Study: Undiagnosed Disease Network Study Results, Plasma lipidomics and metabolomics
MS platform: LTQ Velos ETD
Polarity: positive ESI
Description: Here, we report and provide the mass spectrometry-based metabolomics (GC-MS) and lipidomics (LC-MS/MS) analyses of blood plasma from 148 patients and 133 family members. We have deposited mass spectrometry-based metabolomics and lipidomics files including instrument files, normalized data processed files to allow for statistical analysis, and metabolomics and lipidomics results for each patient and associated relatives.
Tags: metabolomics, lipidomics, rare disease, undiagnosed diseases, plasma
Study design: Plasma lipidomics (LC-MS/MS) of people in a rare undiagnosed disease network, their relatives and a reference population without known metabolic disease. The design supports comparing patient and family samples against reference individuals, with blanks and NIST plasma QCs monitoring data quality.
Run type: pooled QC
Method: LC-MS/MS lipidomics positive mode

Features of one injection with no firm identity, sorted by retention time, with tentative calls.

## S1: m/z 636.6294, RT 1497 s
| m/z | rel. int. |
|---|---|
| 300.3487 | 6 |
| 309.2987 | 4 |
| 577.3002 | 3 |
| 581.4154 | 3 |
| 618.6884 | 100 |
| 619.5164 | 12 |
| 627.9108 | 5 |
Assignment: Best ion formula, uncertain: C41H82NO3+. This scan alone may not settle the call. Much of the strong signal is not assigned to this ion.

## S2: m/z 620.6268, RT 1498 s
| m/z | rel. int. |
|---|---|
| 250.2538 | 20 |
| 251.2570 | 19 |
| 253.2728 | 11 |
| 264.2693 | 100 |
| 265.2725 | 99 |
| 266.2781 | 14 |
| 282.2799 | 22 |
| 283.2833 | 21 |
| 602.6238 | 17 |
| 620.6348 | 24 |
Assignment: Best ion formula, uncertain: C41H80NO2+. The selected precursor is its M+2 isotope peak.

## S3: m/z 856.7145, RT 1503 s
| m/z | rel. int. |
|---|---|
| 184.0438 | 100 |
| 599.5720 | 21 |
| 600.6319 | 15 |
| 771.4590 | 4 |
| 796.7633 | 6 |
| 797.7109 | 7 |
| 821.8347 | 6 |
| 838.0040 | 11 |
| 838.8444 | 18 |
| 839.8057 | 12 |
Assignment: Best ion formula, uncertain: C50H99NO7P+. This scan alone may not settle the call. Estimated probability 0.75.

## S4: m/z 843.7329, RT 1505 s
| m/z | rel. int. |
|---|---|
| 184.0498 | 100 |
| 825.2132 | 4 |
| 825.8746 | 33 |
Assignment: Tentatively the lipid SM 44:1;O2 (C49H100N2O6P, [M]+). This scan alone may not settle the call. Estimated probability 0.69.

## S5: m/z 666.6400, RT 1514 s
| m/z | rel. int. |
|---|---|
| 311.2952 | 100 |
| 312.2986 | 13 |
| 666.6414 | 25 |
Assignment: Best ion formula, uncertain: C42H84NO4+. Estimated probability 0.64.
Annotated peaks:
666.6414 C42H84NO4+ (precursor)
311.2952 C20H39O2+
Chance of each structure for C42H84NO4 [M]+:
0.30 dimethylbis[2-(octadecanoyloxy)ethyl]azanium, CCCCCCCCCCCCCCCCCC(=O)OCC[N+](C)(C)CCOC(=O)CCCCCCCCCCCCCCCCC
0.70 not listed

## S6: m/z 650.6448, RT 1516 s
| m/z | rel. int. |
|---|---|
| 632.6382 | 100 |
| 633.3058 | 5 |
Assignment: Composition C42H84NO3+; not identified further.

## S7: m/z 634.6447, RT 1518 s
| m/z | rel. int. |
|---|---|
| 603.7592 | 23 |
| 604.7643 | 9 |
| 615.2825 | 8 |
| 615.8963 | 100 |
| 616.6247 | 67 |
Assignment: Likely inorganic or metal-containing ion. Estimated probability 0.80.

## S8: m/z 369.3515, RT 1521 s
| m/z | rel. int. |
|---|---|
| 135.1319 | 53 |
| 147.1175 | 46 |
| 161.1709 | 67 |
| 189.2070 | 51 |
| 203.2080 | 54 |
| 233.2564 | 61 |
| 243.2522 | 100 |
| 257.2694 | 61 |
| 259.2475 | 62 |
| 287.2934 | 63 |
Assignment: Composition C27H45+; not identified further. This scan alone may not settle the call. Much of the strong signal is not assigned to this ion.

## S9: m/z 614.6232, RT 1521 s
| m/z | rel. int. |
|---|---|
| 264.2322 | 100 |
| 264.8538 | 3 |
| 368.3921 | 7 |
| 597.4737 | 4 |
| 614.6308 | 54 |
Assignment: Candidate ion formulas, none certain: C42H80NO+ (score 0.43, explains 53%).

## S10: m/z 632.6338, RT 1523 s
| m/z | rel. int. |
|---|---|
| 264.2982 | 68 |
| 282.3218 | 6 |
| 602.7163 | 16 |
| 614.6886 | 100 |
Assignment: Best ion formula, uncertain: C42H82NO2+. This scan alone may not settle the call. Much of the strong signal is not assigned to this ion.

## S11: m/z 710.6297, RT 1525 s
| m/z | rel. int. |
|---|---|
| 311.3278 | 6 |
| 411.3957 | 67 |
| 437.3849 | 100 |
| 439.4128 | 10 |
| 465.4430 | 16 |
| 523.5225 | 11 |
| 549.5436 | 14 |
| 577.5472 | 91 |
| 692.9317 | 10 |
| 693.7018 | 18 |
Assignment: Composition C43H84NO6+; not identified further. This scan alone may not settle the call.

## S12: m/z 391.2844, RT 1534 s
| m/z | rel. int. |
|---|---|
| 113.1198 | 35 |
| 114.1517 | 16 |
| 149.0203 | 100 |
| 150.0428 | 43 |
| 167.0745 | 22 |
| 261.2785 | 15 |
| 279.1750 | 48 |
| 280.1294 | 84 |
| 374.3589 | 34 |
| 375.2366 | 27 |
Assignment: Best ion formula, uncertain: C24H39O4+. Much of the strong signal is not assigned to this ion.

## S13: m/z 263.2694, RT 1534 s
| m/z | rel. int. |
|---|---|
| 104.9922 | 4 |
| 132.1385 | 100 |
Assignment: Best ion formula, uncertain: C14H35N2O2+. Estimated probability 0.74.
Annotated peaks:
132.1385 C7H18NO+

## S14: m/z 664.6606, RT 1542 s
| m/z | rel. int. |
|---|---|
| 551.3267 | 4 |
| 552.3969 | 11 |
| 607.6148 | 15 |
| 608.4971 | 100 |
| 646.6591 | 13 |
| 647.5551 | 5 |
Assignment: Composition C43H86NO3+; not identified further. This scan alone may not settle the call. Much of the strong signal is not assigned to this ion.

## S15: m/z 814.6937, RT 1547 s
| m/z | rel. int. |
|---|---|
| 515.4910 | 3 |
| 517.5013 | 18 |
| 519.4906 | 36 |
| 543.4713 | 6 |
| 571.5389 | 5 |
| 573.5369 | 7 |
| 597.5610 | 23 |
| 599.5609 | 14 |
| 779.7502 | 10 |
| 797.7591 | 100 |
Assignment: Best ion formula, uncertain: C51H92NO6+. This scan alone may not settle the call. Much of the strong signal is not assigned to this ion.
